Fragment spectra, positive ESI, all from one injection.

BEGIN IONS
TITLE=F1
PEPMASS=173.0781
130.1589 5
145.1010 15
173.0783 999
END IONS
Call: Ion formula C6H14NaO4+; adduct and structure open. This ion alone may not settle the call. Eluted at 40 s. Energy setting: 30.

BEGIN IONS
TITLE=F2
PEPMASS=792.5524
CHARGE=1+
57.0706 607 C4H9+
67.0549 617 C5H7+
71.0861 679 C5H11+
81.0704 851 C6H9+
85.1017 518 C6H13+
91.0547 748 C7H7+
93.0703 676 C7H9+
95.0860 978 C7H11+
105.0702 477 C8H9+
109.1015 621 C8H13+
119.0857 497 C9H11+
131.0855 633 C10H11+
184.0732 500 C5H15NO4P+
651.5329 999
END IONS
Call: Ion formula C45H79NO8P+; adduct and structure open. (p = 1.00). Eluted at 132 s. Energy setting: 30.

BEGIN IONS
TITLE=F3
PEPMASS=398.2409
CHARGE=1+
99.0445 28 C5H7O2+
227.9700 8
398.2412 999 C21H33N3NaO3+ (precursor)
END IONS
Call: [M+Na]+ of C21H33N3O3, probably CC(C)(C)C(=O)Nc1cc(NC(=O)C(C)(C)C)cc(NC(=O)C(C)(C)C)c1. This ion alone may not settle the call. (p = 0.72). Eluted at 295 s. Energy setting: 30.

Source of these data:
Source: Mus musculus
MS platform: Thermo Q Exactive HF-X Orbitrap
This injection: genotype: hepatic Pptc7 knockout; extract: acetonitrile/methanol/water 4/4/2; method: HILIC positive mode; treatment: fasting 18 h; material: Liver; chromatography: HILIC; Merck ZIC-HILIC (2.1x100 mm, 3.5 μm)
Project: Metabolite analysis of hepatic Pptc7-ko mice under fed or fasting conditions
